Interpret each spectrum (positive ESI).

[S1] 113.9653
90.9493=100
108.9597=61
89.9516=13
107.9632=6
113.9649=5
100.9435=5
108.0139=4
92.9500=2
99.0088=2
Likely iron adduct ion: FeC2H4NO+. Observed at 6.2 min.

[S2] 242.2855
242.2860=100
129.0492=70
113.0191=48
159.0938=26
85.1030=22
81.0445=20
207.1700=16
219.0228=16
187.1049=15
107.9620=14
Tentative composition C16H36N+. A better scan would help confirm this. Much of the strong signal is not assigned to this ion. Observed at 5.7 min.

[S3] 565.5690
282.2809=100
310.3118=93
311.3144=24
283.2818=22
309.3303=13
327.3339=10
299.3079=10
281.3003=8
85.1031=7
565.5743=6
Likely N-[2-(hexadecanoylamino)ethyl]octadecanamide, CCCCCCCCCCCCCCCCCC(=O)NCCNC(=O)CCCCCCCCCCCCCCC or a close isomer (C36H72N2O2, [M+H]+). Likely class: Fatty Acyls. A better scan would help confirm this. Observed at 5.8 min.
Peaks: 282.2809 = C18H36NO+; 299.3079 = C18H39N2O+; 310.3118 = C20H40NO+
Structure candidates for C36H72N2O2 [M+H]+, most likely first: N-[2-(hexadecanoylamino)ethyl]octadecanamide, CCCCCCCCCCCCCCCCCC(=O)NCCNC(=O)CCCCCCCCCCCCCCC: 73%; none of these: 27%

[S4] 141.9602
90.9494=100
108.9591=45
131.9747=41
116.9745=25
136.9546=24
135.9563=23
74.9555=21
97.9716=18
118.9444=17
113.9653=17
Reads as inorganic or metal-containing ion. Observed at 6.2 min.

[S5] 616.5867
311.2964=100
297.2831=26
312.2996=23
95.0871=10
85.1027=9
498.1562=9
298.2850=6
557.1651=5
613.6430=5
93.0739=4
Candidate ion formulas, none certain: C37H78NO5+ (48% of fragment height). If right, neutral C37H74O5, [M+NH4]+. Assuming C37H78NO5+: fragments: 311.2964 C20H39O2+, 95.0871 C7H11+, 85.1027 C6H13+. Observed at 5.5 min.

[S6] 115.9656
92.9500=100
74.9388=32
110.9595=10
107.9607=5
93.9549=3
Likely nickel adduct ion: NiC2H4NO+. Observed at 6.1 min.

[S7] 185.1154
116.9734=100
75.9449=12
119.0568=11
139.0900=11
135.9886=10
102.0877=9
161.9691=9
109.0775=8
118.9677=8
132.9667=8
Reads as inorganic or metal-containing ion. A better scan would help confirm this. Observed at 5.9 min.

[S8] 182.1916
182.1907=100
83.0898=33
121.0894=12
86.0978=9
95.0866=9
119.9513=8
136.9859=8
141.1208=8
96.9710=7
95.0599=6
Tentative composition C12H24N+. Observed at 5.9 min.

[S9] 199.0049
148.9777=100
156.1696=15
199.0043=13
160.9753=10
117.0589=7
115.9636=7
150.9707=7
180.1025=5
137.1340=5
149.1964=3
Reads as inorganic or metal-containing ion. A better scan would help confirm this. Observed at 5.9 min.

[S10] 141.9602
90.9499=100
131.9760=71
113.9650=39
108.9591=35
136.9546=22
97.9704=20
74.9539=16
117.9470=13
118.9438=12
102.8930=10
Reads as inorganic or metal-containing ion. Observed at 6.2 min.

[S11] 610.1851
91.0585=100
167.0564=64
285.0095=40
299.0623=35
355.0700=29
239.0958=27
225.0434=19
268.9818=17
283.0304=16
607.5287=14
Reads as siloxane background ion. Observed at 5.5 min.

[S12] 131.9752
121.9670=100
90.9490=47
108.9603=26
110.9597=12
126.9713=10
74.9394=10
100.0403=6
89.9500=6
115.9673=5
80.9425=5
Reads as inorganic or metal-containing ion. Observed at 6.2 min.

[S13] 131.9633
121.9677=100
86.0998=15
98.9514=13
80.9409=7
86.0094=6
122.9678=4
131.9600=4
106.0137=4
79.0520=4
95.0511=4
Reads as inorganic or metal-containing ion. A better scan would help confirm this. Observed at 5.5 min.

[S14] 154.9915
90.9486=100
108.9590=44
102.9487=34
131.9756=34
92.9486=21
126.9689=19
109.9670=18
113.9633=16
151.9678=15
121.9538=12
Reads as inorganic or metal-containing ion. A better scan would help confirm this. Observed at 6.3 min.

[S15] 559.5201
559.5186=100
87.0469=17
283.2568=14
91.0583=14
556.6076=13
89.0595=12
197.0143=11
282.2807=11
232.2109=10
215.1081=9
The ion is C34H68N2NaO2+. This ion alone may not settle the call. Observed at 5.5 min.

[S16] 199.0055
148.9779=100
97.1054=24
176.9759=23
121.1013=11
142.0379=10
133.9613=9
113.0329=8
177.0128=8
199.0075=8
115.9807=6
Reads as inorganic or metal-containing ion. A better scan would help confirm this. Observed at 5.9 min.

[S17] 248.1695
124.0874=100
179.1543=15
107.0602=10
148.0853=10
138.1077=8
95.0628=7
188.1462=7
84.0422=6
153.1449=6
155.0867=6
Tentative composition C12H19N6+. The selected precursor is its M+1 isotope peak. Observed at 6.0 min.

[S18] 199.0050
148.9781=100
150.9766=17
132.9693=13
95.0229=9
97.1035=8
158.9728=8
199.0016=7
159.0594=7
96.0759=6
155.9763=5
Reads as inorganic or metal-containing ion. Observed at 6.0 min.

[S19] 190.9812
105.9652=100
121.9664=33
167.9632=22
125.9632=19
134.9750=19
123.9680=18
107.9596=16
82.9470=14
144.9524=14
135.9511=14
Reads as inorganic or metal-containing ion. A better scan would help confirm this. Observed at 6.3 min.

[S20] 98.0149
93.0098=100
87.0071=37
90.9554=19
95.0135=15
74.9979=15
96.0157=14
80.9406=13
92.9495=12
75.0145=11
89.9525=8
No confident match or formula. Observed at 6.1 min.

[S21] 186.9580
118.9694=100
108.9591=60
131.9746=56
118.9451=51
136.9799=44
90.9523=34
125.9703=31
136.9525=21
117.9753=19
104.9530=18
Reads as inorganic or metal-containing ion. A better scan would help confirm this. Observed at 6.3 min.

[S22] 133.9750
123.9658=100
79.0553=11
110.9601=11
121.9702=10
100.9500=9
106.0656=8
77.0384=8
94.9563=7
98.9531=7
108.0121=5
Reads as inorganic or metal-containing ion. A better scan would help confirm this. Observed at 6.1 min.

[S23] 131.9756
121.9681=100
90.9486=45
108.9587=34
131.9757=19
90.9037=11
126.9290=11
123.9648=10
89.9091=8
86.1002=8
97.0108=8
Reads as inorganic or metal-containing ion. Observed at 6.2 min.

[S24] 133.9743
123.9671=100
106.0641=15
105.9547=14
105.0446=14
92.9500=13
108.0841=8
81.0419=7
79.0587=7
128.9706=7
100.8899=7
Reads as inorganic or metal-containing ion. A better scan would help confirm this. Observed at 6.0 min.

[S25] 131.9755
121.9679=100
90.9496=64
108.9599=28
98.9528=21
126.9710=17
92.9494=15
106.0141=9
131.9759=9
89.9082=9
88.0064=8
Reads as inorganic or metal-containing ion. Observed at 6.2 min.

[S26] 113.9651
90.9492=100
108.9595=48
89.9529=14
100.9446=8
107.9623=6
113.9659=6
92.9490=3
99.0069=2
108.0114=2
Likely iron adduct ion: FeC2H4NO+. Observed at 6.2 min.

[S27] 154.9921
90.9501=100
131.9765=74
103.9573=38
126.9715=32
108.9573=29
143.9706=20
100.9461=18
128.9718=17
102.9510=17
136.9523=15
Reads as inorganic or metal-containing ion. A better scan would help confirm this. Observed at 6.3 min.

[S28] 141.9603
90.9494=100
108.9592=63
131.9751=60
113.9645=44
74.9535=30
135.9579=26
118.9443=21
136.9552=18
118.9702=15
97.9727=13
Reads as inorganic or metal-containing ion. Observed at 6.2 min.

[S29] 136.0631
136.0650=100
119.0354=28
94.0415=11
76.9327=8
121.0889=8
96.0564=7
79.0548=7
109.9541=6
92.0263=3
Precursor loses NH3 to 119.0354. Observed at 5.7 min.

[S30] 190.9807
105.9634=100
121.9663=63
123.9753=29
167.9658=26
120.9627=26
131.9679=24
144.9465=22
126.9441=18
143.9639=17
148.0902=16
Reads as inorganic or metal-containing ion. A better scan would help confirm this. Observed at 6.3 min.

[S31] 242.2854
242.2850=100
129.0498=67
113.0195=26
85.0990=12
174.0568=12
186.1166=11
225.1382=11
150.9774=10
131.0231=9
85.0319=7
Tentative composition C16H36N+. A better scan would help confirm this. Much of the strong signal is not assigned to this ion. Observed at 5.7 min.

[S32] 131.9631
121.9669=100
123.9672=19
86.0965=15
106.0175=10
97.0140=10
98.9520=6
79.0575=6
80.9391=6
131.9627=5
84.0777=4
Reads as inorganic or metal-containing ion. Observed at 5.7 min.

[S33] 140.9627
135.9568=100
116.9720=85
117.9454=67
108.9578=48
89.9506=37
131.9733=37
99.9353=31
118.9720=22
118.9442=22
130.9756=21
Reads as inorganic or metal-containing ion. Observed at 6.1 min.

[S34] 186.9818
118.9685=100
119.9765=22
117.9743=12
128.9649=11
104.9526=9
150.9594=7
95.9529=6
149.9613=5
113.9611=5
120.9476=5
Candidate ion formulas, none certain: C5H3N2O4S+ (51% of fragment height). Observed at 6.2 min.

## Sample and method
Acquired on: maXis
Run type: blank
Project: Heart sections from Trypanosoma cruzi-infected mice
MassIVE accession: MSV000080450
